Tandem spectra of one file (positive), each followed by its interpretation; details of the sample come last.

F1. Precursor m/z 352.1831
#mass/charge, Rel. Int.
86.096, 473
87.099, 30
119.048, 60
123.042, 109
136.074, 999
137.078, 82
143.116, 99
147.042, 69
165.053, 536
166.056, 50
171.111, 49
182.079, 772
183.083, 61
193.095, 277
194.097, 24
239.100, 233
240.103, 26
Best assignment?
Main product ions: 193.095 C10H13N2O2+, 182.079 C9H12NO3+, 136.074 C8H10NO+, 86.096 C5H12N+. [M+H]+ of C17H25N3O5; a weak lead is Leu-Gly-Tyr, CC(C)CC(N)C(=O)NCC(=O)NC(Cc1ccc(O)cc1)C(=O)O or something close to it. Likely class: Polypeptides. Estimated probability 0.51. RT 2.5 min.
Ranked candidates for C17H25N3O5 [M+H]+: Leu-Gly-Tyr, CC(C)CC(N)C(=O)NCC(=O)NC(Cc1ccc(O)cc1)C(=O)O, p=51%; Ile-Gly-Tyr, CCC(C)C(N)C(=O)NCC(=O)NC(Cc1ccc(O)cc1)C(=O)O, p=7%; Gly-Leu-Tyr, CC(C)CC(NC(=O)CN)C(=O)NC(Cc1ccc(O)cc1)C(=O)O, p=4%; something else, p=38%

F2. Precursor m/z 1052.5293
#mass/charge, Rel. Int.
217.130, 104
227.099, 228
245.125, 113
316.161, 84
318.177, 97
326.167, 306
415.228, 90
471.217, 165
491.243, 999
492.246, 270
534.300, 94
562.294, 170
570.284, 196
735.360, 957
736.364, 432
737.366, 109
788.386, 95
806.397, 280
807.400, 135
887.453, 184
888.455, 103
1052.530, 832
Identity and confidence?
[M+H]+ of C55H73N9O12; a weak lead is CC(NC(=O)C(NC(=O)C(N)Cc1ccccc1)C(C)C)C(=O)N1CCCC1C(=O)NC(Cc1ccccc1)C(=O)N1CCCC1C(=O)NC(CCC(=O)O)C(=O)NC(C(=O)NC(Cc1ccccc1)C(=O)O)C(C)C or something close to it. A better scan would help confirm this. Estimated probability 0.51. RT 4.4 min.
Ranked candidates for C55H73N9O12 [M+H]+: CC(NC(=O)C(NC(=O)C(N)Cc1ccccc1)C(C)C)C(=O)N1CCCC1C(=O)NC(Cc1ccccc1)C(=O)N1CCCC1C(=O)NC(CCC(=O)O)C(=O)NC(C(=O)NC(Cc1ccccc1)C(=O)O)C(C)C, p=51%; something else, p=49%

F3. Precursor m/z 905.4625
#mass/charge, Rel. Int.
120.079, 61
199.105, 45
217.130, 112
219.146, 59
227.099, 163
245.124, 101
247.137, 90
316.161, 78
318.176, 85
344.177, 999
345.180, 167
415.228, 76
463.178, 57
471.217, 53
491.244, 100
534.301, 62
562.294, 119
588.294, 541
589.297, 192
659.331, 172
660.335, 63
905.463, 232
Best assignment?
[M+H]+ of C46H64N8O11; a weak lead is CC(NC(=O)C(NC(=O)C(N)Cc1ccccc1)C(C)C)C(=O)N1CCCC1C(=O)NC(Cc1ccccc1)C(=O)N1CCCC1C(=O)NC(CCC(=O)O)C(=O)NC(C(=O)O)C(C)C or something close to it. A better scan would help confirm this. Estimated probability 0.50. RT 4.0 min.
Ranked candidates for C46H64N8O11 [M+H]+: CC(NC(=O)C(NC(=O)C(N)Cc1ccccc1)C(C)C)C(=O)N1CCCC1C(=O)NC(Cc1ccccc1)C(=O)N1CCCC1C(=O)NC(CCC(=O)O)C(=O)NC(C(=O)O)C(C)C, p=50%; something else, p=50%

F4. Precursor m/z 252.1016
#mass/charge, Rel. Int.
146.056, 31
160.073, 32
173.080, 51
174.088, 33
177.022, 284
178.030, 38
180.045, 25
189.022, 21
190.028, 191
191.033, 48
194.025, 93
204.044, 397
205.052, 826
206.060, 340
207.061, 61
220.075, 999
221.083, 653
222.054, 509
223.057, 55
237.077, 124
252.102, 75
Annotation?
Reads as metal adduct ion. Estimated probability 0.63. RT 5.0 min.

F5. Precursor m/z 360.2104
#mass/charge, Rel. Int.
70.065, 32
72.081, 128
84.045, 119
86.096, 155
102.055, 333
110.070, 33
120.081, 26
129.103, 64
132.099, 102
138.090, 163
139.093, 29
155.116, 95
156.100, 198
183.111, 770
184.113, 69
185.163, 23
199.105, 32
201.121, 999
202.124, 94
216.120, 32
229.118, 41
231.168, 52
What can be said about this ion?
Ion formula probably C16H30N3O6+. A better scan would help confirm this. Estimated probability 0.72. RT 2.4 min.

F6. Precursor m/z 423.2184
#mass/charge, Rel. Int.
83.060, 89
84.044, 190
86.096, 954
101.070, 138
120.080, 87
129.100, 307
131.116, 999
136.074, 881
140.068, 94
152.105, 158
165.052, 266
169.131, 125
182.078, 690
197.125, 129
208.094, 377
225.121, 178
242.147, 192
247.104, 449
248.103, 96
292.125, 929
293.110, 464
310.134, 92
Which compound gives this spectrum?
Ion formula probably C20H31N4O6+. A better scan would help confirm this. Estimated probability 0.63. RT 2.6 min.

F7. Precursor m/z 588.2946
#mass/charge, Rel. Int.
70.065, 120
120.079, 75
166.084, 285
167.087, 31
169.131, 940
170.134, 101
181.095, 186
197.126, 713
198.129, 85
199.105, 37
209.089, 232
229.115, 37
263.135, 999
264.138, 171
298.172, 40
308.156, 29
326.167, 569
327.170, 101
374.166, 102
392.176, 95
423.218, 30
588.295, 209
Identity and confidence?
Ion formula probably C29H42N5O8+. A better scan would help confirm this. Estimated probability 0.70. RT 3.3 min.
Ranked candidates for C29H41N5O8 [M+H]+: CC(C)C(NC(=O)C1CCCN1)C(=O)NC(CCC(=O)O)C(=O)N1CCCC1C(=O)NC(Cc1ccccc1)C(=O)O, p=49%; something else, p=51%

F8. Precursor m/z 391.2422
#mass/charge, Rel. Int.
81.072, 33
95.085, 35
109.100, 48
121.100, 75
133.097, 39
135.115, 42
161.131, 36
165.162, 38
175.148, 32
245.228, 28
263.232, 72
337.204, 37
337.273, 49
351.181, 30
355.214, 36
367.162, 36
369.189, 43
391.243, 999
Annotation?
Tentatively the lipid MG 18:3;O (C21H36O5, [M+Na]+). Another ion of the same compound would help confirm this. Estimated probability 0.57. RT 6.3 min.

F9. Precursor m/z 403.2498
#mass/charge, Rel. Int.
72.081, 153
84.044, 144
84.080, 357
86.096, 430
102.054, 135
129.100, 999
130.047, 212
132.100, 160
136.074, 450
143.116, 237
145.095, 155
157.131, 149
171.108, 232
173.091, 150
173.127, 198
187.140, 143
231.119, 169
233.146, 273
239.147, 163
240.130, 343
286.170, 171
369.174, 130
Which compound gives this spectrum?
C18H35N4O6+; most likely C18H34N4O6 as [M+H]+. No structure assigned. A better scan would help confirm this. Estimated probability 0.81. RT 2.6 min.

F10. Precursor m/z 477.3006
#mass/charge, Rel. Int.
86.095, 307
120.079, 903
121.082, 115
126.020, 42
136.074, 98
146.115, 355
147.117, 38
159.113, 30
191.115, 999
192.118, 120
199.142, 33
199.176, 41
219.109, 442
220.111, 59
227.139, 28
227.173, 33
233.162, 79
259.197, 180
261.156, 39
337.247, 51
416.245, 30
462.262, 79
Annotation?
Ion formula probably C25H41N4O5+. A better scan would help confirm this. Estimated probability 0.72. RT 4.4 min.
Ranked candidates for C25H40N4O5 [M+H]+: COC(=O)C(CC(C)C)NC(=O)C(CC(C)C)NC(=O)C(Cc1ccccc1)NC(=O)C(C)N (in silico), p=12%; something else, p=88%

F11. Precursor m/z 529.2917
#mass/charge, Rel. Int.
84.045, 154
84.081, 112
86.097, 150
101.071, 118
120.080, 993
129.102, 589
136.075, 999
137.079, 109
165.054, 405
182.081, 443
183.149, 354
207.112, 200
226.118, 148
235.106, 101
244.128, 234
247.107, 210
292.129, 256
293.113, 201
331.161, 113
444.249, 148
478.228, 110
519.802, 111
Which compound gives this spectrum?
Ion formula probably C26H45N2O7S+. This spectrum alone may not be enough to confirm it. Estimated probability 0.53. RT 3.6 min.

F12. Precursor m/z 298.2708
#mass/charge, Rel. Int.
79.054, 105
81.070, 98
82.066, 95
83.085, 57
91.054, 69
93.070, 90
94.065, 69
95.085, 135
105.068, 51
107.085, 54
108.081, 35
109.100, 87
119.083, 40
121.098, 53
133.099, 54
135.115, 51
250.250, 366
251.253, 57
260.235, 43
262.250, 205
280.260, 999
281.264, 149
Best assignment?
Assigned ions: 280.260 C18H34NO+, 250.250 C17H32N+. Tentatively the lipid SPB 18:2;O2 (C18H35NO2, [M+H]+). Estimated probability 0.58. RT 5.8 min.

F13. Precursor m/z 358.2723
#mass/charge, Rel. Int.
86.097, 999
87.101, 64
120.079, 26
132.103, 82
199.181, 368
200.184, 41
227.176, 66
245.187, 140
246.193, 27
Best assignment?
Assigned ions: 199.181 C11H23N2O+, 132.103 C6H14NO2+, 86.097 C5H12N+. C18H36N3O4+; most likely C18H35N3O4 as [M+H]+. No structure assigned. Estimated probability 0.99. RT 3.6 min.
Ranked candidates for C18H35N3O4 [M+H]+: Leu-leu-leu, CC(C)CC(N)C(=O)NC(CC(C)C)C(=O)NC(CC(C)C)C(=O)O, p=15%; Ile-Ile-Ile, CCC(C)C(N)C(=O)NC(C(=O)NC(C(=O)O)C(C)CC)C(C)CC, p=4%; something else, p=81%

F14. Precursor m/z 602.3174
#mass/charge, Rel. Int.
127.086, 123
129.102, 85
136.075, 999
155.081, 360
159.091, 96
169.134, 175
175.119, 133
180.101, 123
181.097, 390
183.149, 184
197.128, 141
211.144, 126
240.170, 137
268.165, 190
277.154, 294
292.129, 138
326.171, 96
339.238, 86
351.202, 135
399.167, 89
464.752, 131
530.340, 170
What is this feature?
C30H44N5O8+; most likely C30H43N5O8 as [M+H]+. No structure assigned. A better scan would help confirm this. Estimated probability 0.83. RT 3.6 min.
Ranked candidates for C30H43N5O8 [M+H]+: COC(=O)C(Cc1ccccc1)NC(=O)C1CCCN1C(=O)C(CCC(=O)O)NC(=O)C(NC(=O)C1CCCN1)C(C)C (in silico), p=18%; something else, p=82%

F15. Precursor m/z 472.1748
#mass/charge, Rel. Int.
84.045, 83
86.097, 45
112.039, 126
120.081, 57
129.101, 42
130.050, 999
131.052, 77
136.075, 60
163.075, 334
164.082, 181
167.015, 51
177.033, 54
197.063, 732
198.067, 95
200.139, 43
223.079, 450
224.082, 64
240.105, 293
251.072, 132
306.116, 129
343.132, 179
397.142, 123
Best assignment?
Fragment formulas: 164.082 C8H10N3O+, 163.075 C10H11O2+, 130.050 C5H8NO3+. [M+H]+ of C20H29N3O8S; a weak lead is CC(C)(C)c1cc(O)c(SCC(NC(=O)CCC(N)C(=O)O)C(=O)NCC(=O)O)cc1O or something close to it. Likely class: Carboxylic acids and derivatives. Estimated probability 0.51. RT 3.6 min.
Ranked candidates for C20H29N3O8S [M+H]+: CC(C)(C)c1cc(O)c(SCC(NC(=O)CCC(N)C(=O)O)C(=O)NCC(=O)O)cc1O, p=12%; something else, p=88%

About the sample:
Organism: Mus musculus
Acquired on: impact
Study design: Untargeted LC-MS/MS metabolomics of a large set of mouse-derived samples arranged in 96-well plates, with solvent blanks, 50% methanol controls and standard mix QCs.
This injection: method: C18 RP-UHPLC, Bruker Maxis Impact, positive mode LC-MS/MS
